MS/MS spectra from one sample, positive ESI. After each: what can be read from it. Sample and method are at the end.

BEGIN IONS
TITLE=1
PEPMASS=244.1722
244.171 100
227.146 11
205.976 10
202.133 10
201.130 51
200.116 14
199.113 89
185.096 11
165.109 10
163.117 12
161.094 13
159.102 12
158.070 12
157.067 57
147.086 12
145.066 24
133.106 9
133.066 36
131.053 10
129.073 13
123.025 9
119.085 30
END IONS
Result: Ion formula C16H22NO+; adduct and structure open. A better scan would help confirm this. (p = 0.97). Observed at 3.6 min.
Annotated peaks: 119.085: C9H11+; 133.066: C9H9O+; 145.066: C10H9O+ (C6H13N lost); 157.067: C11H9O+ (C5H13N lost); 185.096: C13H13O+ (C3H9N lost); 199.113: C14H15O+ (C2H7N lost); 244.171: C16H22NO+ (precursor)

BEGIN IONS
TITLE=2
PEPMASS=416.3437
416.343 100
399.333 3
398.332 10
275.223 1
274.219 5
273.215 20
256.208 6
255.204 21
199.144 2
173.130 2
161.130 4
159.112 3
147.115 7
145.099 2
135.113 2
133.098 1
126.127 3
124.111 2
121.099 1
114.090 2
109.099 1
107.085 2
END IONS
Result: Losses from the precursor: H2O to 398.332. Low-mass fragments fit 126.127 C8H16N+. No formula scored well. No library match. Observed at 7.0 min.

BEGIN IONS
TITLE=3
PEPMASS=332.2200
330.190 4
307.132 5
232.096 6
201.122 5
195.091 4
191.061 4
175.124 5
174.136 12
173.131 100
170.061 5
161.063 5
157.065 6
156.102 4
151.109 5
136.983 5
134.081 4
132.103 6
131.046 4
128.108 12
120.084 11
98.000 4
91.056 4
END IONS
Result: Tentative composition C15H30N3O5+. A better scan would help confirm this. (p = 0.78). Observed at 3.5 min.
Annotated peaks: 128.108: C7H14NO+; 132.103: C6H14NO2+; 134.081: C5H12NO3+; 151.109: C5H15N2O3+; 157.065: C11H9O+; 170.061: C11H8NO+; 173.131: C13H17+; 175.124: C11H15N2+; 201.122: C9H17N2O3+
Possible structures for C15H29N3O5 [M+H]+ (probability): 0.11 Ser-Ile-Ile, CCC(C)C(NC(=O)C(NC(=O)C(N)CO)C(C)CC)C(=O)O; 0.09 Ser-Leu-Leu, CC(C)CC(NC(=O)C(CC(C)C)NC(=O)C(N)CO)C(=O)O; 0.07 Thr-Val-Leu, CC(C)CC(NC(=O)C(NC(=O)C(N)C(C)O)C(C)C)C(=O)O; 0.06 Ser-Ile-Leu, CCC(C)C(NC(=O)C(N)CO)C(=O)NC(CC(C)C)C(=O)O; 0.05 Ser-Leu-Ile, CCC(C)C(NC(=O)C(CC(C)C)NC(=O)C(N)CO)C(=O)O; 0.62 none of these

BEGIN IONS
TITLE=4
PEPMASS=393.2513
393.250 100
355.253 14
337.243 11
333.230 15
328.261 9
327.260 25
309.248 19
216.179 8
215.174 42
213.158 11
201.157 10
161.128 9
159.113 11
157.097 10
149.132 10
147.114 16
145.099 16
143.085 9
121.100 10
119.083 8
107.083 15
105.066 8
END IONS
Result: Losses from the precursor: C2H4O2 to 333.230. No formula scored well. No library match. Observed at 7.4 min.

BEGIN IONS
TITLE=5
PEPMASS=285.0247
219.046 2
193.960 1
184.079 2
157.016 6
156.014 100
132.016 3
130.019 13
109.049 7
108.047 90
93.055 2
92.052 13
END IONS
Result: Likely Sulfachloropyridazine, Nc1ccc(S(=O)(=O)Nc2ccc(Cl)nn2)cc1 (C10H9ClN4O2S, [M+H]+). Observed at 3.6 min.

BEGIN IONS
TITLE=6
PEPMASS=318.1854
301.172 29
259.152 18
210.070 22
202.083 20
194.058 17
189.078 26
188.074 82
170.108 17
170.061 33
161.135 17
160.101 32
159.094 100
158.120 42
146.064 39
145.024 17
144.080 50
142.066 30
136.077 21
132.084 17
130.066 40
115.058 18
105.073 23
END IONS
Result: Tentative formulas, best first: C14H28N3O3S+ (77% of fragment height). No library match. Observed at 3.7 min.

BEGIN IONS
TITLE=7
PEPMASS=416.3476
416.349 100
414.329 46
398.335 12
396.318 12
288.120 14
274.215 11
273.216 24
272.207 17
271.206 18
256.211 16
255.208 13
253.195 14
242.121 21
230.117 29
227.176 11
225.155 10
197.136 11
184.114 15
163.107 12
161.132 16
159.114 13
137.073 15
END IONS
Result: Tentative composition C27H46NO2+. A better scan would help confirm this. Some main peaks are unassigned, so the spectrum may be mixed. Observed at 6.8 min.

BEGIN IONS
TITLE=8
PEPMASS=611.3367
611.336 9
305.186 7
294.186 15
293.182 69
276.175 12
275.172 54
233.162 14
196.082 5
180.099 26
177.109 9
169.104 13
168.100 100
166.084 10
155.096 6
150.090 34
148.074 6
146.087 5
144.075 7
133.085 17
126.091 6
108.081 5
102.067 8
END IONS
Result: Ion C33H47N4O7+, likely [M+H]+ of C33H46N4O7; structure open. Class: Tetrapyrroles and derivatives. (p = 0.82). Observed at 6.5 min.
Annotated peaks: 102.067: C3H8N3O+; 108.081: C7H10N+; 126.091: C7H12NO+; 144.075: C5H10N3O2+; 180.099: C5H14N3O4+; 196.082: C6H14NO6+; 233.162: C9H21N4O3+; 275.172: C11H23N4O4+; 293.182: C11H25N4O5+; 305.186: C17H25N2O3+

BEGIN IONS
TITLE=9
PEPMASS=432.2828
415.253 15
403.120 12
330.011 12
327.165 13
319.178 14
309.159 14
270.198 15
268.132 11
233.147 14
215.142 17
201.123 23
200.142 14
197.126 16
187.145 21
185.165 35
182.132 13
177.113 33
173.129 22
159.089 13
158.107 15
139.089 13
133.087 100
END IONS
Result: Ion formula C18H42NO10+; adduct and structure open. A better scan would help confirm this. Some main peaks are unassigned, so the spectrum may be mixed. Observed at 3.5 min.

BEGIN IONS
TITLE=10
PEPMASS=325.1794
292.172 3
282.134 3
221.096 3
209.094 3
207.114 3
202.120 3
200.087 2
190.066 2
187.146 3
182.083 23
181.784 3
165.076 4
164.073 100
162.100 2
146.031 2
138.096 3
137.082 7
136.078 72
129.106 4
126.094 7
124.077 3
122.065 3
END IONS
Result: Tentative formulas, best first: C13H29N2O5S+ (82% of fragment height). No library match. Observed at 3.8 min.

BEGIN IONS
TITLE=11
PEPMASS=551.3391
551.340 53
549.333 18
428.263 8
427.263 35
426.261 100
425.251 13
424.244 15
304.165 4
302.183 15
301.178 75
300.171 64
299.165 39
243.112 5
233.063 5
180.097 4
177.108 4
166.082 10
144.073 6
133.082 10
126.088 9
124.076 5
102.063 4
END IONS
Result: No formula scored well. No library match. Observed at 6.2 min.

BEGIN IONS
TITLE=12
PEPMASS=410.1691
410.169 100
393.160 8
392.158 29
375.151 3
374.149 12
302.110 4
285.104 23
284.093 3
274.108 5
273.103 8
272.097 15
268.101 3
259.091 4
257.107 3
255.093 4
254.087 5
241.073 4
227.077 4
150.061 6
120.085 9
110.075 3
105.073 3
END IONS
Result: Losses from the precursor: H2O to 392.158, 2 H2O to 374.149. No formula scored well. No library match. Observed at 4.4 min.

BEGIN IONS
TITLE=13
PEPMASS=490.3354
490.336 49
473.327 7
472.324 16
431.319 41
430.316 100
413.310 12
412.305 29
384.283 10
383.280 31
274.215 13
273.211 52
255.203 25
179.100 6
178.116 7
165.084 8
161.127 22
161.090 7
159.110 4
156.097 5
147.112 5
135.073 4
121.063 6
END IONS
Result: Losses from the precursor: H2O to 472.324, C2H4O2 to 430.316. No formula scored well. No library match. Observed at 6.2 min.

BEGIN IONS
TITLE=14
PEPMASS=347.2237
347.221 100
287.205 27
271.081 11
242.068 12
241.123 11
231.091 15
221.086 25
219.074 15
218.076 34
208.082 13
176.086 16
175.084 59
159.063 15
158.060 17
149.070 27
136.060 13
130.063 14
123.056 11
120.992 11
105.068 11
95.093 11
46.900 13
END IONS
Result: Losses from the precursor: C2H4O2 to 287.205. No formula scored well. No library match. Observed at 7.1 min.

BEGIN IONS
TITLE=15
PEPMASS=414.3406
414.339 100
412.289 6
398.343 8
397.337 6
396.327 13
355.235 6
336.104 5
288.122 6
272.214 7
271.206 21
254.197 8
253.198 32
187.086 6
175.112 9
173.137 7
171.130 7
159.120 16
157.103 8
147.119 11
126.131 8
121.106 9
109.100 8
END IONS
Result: Tentative composition C27H44NO2+. A better scan would help confirm this. Observed at 6.7 min.

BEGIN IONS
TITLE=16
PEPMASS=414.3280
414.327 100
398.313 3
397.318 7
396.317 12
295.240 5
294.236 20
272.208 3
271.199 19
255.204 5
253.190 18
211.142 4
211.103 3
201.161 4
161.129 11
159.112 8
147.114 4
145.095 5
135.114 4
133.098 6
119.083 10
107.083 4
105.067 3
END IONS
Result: Losses from the precursor: H2O to 396.317. Low-mass fragments fit 145.095 C6H13N2O2+. Tentative formulas, best first: C22H44N3O4+ (88% of fragment height). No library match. Observed at 7.5 min.

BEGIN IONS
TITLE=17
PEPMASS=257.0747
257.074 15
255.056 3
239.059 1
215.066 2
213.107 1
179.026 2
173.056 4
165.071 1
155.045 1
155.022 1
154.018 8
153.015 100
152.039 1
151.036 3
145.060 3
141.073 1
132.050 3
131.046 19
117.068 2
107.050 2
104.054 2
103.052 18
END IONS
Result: Tentative formulas, best first: C8H14N2NaO6+ (75% of fragment height). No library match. Observed at 7.2 min.

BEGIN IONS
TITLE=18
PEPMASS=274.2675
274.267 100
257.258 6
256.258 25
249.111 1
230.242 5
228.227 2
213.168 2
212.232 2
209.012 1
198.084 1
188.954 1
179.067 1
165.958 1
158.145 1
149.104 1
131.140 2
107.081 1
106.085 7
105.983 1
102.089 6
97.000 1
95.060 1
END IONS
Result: Losses from the precursor: H2O to 256.258. No formula scored well. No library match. Observed at 7.0 min.

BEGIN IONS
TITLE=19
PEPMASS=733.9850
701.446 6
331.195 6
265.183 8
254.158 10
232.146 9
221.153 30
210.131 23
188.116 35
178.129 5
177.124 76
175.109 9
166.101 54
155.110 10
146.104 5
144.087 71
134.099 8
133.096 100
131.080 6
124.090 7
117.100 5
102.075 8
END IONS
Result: Low-mass fragments fit 133.096 C5H13N2O2+, 131.080 C5H11N2O2+. No formula scored well. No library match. Observed at 5.5 min.

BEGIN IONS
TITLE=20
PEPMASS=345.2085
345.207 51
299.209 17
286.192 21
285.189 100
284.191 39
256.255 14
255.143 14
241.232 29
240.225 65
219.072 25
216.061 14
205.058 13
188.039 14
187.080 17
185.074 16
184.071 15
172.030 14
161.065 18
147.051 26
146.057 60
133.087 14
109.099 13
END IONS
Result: Losses from the precursor: C2H4O2 to 285.189. No formula scored well. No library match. Observed at 7.3 min.

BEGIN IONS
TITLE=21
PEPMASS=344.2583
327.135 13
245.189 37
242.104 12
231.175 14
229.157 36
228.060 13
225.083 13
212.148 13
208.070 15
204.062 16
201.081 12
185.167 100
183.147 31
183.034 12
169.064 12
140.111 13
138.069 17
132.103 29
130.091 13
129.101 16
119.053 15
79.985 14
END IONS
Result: Ion formula C17H34N3O4+; adduct and structure open. A better scan would help confirm this. Some main peaks are unassigned, so the spectrum may be mixed. Observed at 3.7 min.

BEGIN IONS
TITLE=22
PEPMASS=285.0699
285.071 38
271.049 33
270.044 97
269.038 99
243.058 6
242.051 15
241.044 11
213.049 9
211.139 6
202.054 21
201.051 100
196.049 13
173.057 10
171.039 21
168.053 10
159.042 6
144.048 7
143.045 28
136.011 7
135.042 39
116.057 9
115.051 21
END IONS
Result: Tentative formulas, best first: C9H14N2NaO7+ (91% of fragment height). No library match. Observed at 7.6 min.

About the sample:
Organism or sample type: Homo sapiens
Acquired on: maXis
Study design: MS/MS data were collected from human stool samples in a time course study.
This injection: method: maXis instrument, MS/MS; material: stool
Data set: Human Stool Study from Human Stool
